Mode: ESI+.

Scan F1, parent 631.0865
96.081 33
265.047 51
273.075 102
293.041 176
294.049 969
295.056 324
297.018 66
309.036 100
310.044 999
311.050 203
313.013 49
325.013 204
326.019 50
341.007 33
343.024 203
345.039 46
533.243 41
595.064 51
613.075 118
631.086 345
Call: Likely formula C30H24O12S ([M+Na]+, ion C30H24NaO12S+). (p = 0.76). Observed at 291 s.
Annotated peaks: 265.047 = C14H10NaO4+; 273.075 = C15H13O5+; 311.050 = C19H12NaOS+; 613.075 = C30H22NaO11S+ loss of H2O; 631.086 = precursor

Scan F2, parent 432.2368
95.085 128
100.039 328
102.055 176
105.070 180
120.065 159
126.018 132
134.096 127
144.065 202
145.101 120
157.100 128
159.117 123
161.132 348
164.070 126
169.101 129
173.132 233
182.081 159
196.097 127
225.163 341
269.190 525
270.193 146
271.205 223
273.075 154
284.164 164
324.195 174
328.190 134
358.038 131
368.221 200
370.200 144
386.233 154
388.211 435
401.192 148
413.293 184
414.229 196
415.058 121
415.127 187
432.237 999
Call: Likely formula C24H33NO6 ([M+H]+, ion C24H34NO6+). This scan alone may not settle the call. (p = 0.81). Observed at 297 s.
Annotated peaks: 95.085 = C7H11+; 100.039 = C4H6NO2+; 102.055 = C4H8NO2+; 105.070 = C8H9+; 120.065 = C4H10NO3+; 126.018 = C5H4NO3+; 134.096 = C9H12N+; 144.065 = C6H10NO3+; 145.101 = C11H13+; 157.100 = C12H13+; 159.117 = C12H15+; 161.132 = C12H17+; 164.070 = C9H10NO2+; 169.101 = C13H13+; 173.132 = C13H17+; 182.081 = C9H12NO3+; 196.097 = C10H14NO3+; 225.163 = C17H21+; 269.190 = C19H25O+; 271.205 = C19H27O+; 273.075 = C15H13O5+; 284.164 = C18H22NO2+; 324.195 = C21H26NO2+; 328.190 = C20H26NO3+; 368.221 = C23H30NO3+ loss of CH2O2 + H2O; 370.200 = C22H28NO4+ loss of C2H6O2; 386.233 = C23H32NO4+ loss of CH2O2; 388.211 = C22H30NO5+ loss of C2H4O; 432.237 = precursor

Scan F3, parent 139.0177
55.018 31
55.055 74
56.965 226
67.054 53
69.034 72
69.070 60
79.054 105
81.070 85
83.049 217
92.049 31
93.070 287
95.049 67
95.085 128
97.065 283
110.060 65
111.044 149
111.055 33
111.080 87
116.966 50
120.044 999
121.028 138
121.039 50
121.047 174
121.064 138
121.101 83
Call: Likely calcium adduct ion: CaC4H7N2O+. This scan alone may not settle the call. (p = 0.77). Observed at 299 s.

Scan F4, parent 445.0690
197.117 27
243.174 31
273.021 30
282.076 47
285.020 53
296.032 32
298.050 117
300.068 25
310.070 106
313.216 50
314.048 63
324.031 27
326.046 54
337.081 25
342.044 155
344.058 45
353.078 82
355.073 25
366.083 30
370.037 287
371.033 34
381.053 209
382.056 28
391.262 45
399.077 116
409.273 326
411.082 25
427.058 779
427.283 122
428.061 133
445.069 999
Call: Ion formula probably C20H17N2O8S+. (p = 0.81). Observed at 288 s.
Annotated peaks: 282.076 = C16H12NO4+; 285.020 = C15H9O4S+; 310.070 = C17H12NO5+; 314.048 = C16H12NO4S+; 344.058 = C17H14NO5S+; 370.037 = C18H12NO6S+ loss of C2H5NO2; 371.033 = C17H11N2O6S+ loss of C3H6O2; 381.053 = C19H13N2O5S+ loss of CH2O2 + H2O; 427.058 = C20H15N2O7S+ loss of H2O; 445.069 = precursor

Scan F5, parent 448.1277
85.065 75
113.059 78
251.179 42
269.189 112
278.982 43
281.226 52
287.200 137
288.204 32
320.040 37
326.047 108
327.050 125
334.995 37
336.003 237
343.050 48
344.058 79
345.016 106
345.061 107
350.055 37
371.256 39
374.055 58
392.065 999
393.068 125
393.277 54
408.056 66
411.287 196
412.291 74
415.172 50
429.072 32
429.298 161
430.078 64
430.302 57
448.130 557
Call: Likely metal adduct ion. (p = 0.50). Observed at 298 s.

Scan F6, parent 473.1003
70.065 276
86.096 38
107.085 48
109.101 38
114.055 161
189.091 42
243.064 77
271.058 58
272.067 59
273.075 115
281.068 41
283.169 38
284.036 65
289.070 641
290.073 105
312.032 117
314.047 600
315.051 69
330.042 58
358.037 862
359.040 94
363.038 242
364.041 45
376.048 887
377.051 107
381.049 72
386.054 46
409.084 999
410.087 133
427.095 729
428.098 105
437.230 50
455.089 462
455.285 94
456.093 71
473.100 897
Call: Likely formula C22H20N2O8S ([M+H]+, ion C22H21N2O8S+). (p = 0.79). Observed at 290 s.
Annotated peaks: 70.065 = C4H8N+; 107.085 = C8H11+; 114.055 = C5H8NO2+; 189.091 = C12H13O2+; 284.036 = C15H10NO3S+; 312.032 = C16H10NO4S+; 314.047 = C16H12NO4S+; 330.042 = C16H12NO5S+; 358.037 = C17H12NO6S+; 376.048 = C17H14NO7S+ loss of C5H7NO; 409.084 = C21H17N2O5S+ loss of CH2O2 + H2O; 427.095 = C21H19N2O6S+ loss of CH2O2; 455.089 = C22H19N2O7S+ loss of H2O; 473.100 = precursor

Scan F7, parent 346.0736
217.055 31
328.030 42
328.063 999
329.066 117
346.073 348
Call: Mass differences fit H2O to 328.063. Candidate ion formulas, none certain: C17H16NO5S+ 0.82. Top candidate: [M+H]+ of C17H15NO5S. Observed at 289 s.

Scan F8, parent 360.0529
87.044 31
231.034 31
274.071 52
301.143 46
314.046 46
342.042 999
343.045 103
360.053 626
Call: Likely formula C17H13NO6S ([M+H]+, ion C17H14NO6S+). (p = 0.74). Observed at 294 s.
Annotated peaks: 274.071 = C14H12NO5+ loss of C3H2OS; 342.042 = C17H12NO5S+ loss of H2O; 360.053 = precursor

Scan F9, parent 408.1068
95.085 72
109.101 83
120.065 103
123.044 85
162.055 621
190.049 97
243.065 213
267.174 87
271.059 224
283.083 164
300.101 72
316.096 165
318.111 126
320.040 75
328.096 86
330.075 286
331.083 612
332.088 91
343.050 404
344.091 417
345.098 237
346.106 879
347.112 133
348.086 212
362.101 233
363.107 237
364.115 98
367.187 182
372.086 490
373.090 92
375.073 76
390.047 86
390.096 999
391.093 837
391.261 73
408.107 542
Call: Likely formula C22H17NO7 ([M+H]+, ion C22H18NO7+). (p = 0.88). Observed at 297 s.
Annotated peaks: 123.044 = C7H7O2+; 162.055 = C9H8NO2+; 190.049 = C10H8NO3+; 243.065 = C14H11O4+; 271.059 = C15H11O5+; 283.083 = C16H13NO4+•; 300.101 = C20H14NO2+; 316.096 = C20H14NO3+ loss of C2H4O4; 318.111 = C20H16NO3+ loss of C2H2O4; 328.096 = C21H14NO3+ loss of CH4O4; 330.075 = C20H12NO4+ loss of C2H6O3; 331.083 = C20H13NO4+•; 344.091 = C21H14NO4+ loss of CH2O2 + H2O; 346.106 = C21H16NO4+ loss of CH2O3; 348.086 = C20H14NO5+ loss of C2H4O2; 362.101 = C21H16NO5+ loss of CH2O2; 372.086 = C22H14NO5+ loss of 2 H2O; 390.096 = C22H16NO6+ loss of H2O; 408.107 = precursor

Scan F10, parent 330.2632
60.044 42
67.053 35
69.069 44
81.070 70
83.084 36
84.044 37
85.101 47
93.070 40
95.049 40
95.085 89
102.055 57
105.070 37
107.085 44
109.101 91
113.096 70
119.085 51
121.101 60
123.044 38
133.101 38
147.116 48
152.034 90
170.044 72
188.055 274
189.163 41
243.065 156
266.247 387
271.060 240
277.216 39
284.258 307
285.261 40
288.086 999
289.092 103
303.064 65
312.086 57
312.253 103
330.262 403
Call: Likely formula C18H35NO4 ([M+H]+, ion C18H36NO4+). Observed at 301 s.

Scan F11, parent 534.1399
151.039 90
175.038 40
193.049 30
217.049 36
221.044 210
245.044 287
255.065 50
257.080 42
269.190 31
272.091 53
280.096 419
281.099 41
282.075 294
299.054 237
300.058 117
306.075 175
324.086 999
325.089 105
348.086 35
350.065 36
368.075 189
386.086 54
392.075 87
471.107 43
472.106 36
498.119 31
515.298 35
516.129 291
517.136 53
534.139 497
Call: Likely formula C28H23NO10 ([M+H]+, ion C28H24NO10+). (p = 0.81). Observed at 297 s.
Annotated peaks: 151.039 = C8H7O3+; 175.038 = C10H7O3+; 221.044 = C11H9O5+; 245.044 = C13H9O5+; 255.065 = C15H11O4+; 257.080 = C15H13O4+; 272.091 = C15H14NO4+; 280.096 = C17H14NO3+; 282.075 = C16H12NO4+; 299.054 = C16H11O6+; 306.075 = C18H12NO4+; 324.086 = C18H14NO5+; 368.075 = C19H14NO7+; 386.086 = C19H16NO8+; 392.075 = C21H14NO7+; 471.107 = C27H19O8+ loss of CH5NO2; 516.129 = C28H22NO9+ loss of H2O; 534.139 = precursor

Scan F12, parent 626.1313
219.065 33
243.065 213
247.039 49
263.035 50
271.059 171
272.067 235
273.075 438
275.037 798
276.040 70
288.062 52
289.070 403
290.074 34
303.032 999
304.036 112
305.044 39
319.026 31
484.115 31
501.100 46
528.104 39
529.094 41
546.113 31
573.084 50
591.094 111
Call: Ion formula probably C30H28NO12S+. (p = 0.63). Observed at 291 s.
Annotated peaks: 243.065 = C14H11O4+; 271.059 = C15H11O5+; 272.067 = C15H12O5+•; 273.075 = C15H13O5+; 275.037 = C14H11O4S+; 289.070 = C15H13O6+; 303.032 = C15H11O5S+; 501.100 = C28H21O7S+; 529.094 = C29H21O8S+ loss of CH7NO4; 573.084 = C30H21O10S+ loss of 2 H2O + NH3; 591.094 = C30H23O11S+ loss of H2O + NH3

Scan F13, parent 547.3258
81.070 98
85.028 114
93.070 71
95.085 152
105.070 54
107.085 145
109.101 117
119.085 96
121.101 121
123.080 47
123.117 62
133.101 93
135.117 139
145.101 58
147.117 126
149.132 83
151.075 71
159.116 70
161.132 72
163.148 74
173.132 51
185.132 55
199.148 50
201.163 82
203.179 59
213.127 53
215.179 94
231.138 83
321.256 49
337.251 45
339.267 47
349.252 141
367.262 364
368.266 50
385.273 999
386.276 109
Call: Likely formula C31H46O8 ([M+H]+, ion C31H47O8+). (p = 0.85). Observed at 295 s.
Annotated peaks: 81.070 = C6H9+; 85.028 = C4H5O2+; 93.070 = C7H9+; 95.085 = C7H11+; 105.070 = C8H9+; 107.085 = C8H11+; 109.101 = C8H13+; 119.085 = C9H11+; 121.101 = C9H13+; 123.080 = C8H11O+; 123.117 = C9H15+; 133.101 = C10H13+; 135.117 = C10H15+; 145.101 = C11H13+; 147.117 = C11H15+; 149.132 = C11H17+; 151.075 = C9H11O2+; 159.116 = C12H15+; 161.132 = C12H17+; 163.148 = C12H19+; 173.132 = C13H17+; 185.132 = C14H17+; 199.148 = C15H19+; 201.163 = C15H21+; 203.179 = C15H23+; 213.127 = C15H17O+; 215.179 = C16H23+; 231.138 = C15H19O2+; 321.256 = C24H33+; 337.251 = C24H33O+; 339.267 = C24H35O+; 349.252 = C25H33O+; 367.262 = C25H35O2+; 385.273 = C25H37O3+

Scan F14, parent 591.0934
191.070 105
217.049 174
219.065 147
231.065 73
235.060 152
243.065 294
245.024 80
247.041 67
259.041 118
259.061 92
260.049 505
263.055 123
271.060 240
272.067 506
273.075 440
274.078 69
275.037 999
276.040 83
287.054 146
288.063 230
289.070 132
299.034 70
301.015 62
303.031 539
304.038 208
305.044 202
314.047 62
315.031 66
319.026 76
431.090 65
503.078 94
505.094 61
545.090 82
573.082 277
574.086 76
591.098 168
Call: Ion formula probably C30H23O11S+. (p = 0.77). Observed at 301 s.
Annotated peaks: 191.070 = C11H11O3+; 217.049 = C12H9O4+; 219.065 = C12H11O4+; 231.065 = C13H11O4+; 235.060 = C12H11O5+; 243.065 = C14H11O4+; 259.041 = C14H11O3S+; 260.049 = C14H12O3S+•; 263.055 = C13H11O6+; 271.060 = C15H11O5+; 272.067 = C15H12O5+•; 273.075 = C15H13O5+; 275.037 = C14H11O4S+; 287.054 = C15H11O6+; 288.063 = C15H12O6+•; 289.070 = C15H13O6+; 301.015 = C15H9O5S+; 303.031 = C15H11O5S+; 304.038 = C15H12O5S+•; 315.031 = C16H11O5S+; 319.026 = C15H11O6S+; 431.090 = C28H15O5+; 503.078 = C27H19O8S+ loss of C3H4O3; 505.094 = C27H21O8S+ loss of C3H2O3; 545.090 = C29H21O9S+ loss of CH2O2; 591.098 = precursor

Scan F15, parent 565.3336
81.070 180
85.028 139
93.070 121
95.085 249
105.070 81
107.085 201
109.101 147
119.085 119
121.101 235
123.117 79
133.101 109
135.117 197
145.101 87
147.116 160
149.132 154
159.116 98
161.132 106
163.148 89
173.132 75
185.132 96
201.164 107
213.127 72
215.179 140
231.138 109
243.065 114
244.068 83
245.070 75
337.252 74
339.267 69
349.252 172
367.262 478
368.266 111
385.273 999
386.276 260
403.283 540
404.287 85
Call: Low-mass fragments fit 173.132 C13H17+, 163.148 C12H19+, 161.132 C12H17+, 159.116 C12H15+, 149.132 C11H17+, 147.116 C11H15+, 145.101 C11H13+, 135.117 C10H15+, 133.101 C10H13+, 123.117 C9H15+, 121.101 C9H13+, 119.085 C9H11+, 109.101 C8H13+, 107.085 C8H11+, 105.070 C8H9+, 95.085 C7H11+, 93.070 C7H9+, 85.028 C4H5O2+, 81.070 C6H9+. Observed at 295 s.

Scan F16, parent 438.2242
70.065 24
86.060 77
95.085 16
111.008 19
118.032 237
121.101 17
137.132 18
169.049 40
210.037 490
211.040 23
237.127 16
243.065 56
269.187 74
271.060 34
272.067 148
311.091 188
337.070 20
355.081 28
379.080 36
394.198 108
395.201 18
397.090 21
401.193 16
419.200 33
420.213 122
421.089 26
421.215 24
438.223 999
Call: Likely formula C24H33NO5 ([M+Na]+, ion C24H33NNaO5+). This scan alone may not settle the call. (p = 0.87). Observed at 290 s.
Annotated peaks: 70.065 = C4H8N+; 86.060 = C4H8NO+; 169.049 = C8H9O4+; 210.037 = C7H9NNaO5+; 243.065 = C14H11O4+; 269.187 = C17H26NaO+; 271.060 = C15H11O5+; 272.067 = C15H12O5+•; 394.198 = C22H29NNaO4+ loss of C2H4O; 420.213 = C24H31NNaO4+ loss of H2O; 438.223 = precursor

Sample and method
Organism or sample type: Alternaria
Acquired on: Q Exactive
Study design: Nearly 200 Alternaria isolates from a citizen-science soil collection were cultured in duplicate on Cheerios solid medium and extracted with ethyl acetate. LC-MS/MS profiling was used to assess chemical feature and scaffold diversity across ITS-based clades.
Material: fungal culture extract
Extract: ethyl acetate
Time: 3 weeks
Method: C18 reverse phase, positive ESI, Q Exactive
Study: Chemical and Genetic Fungal Diversity
Tags: LCMS, ALTERNARIA
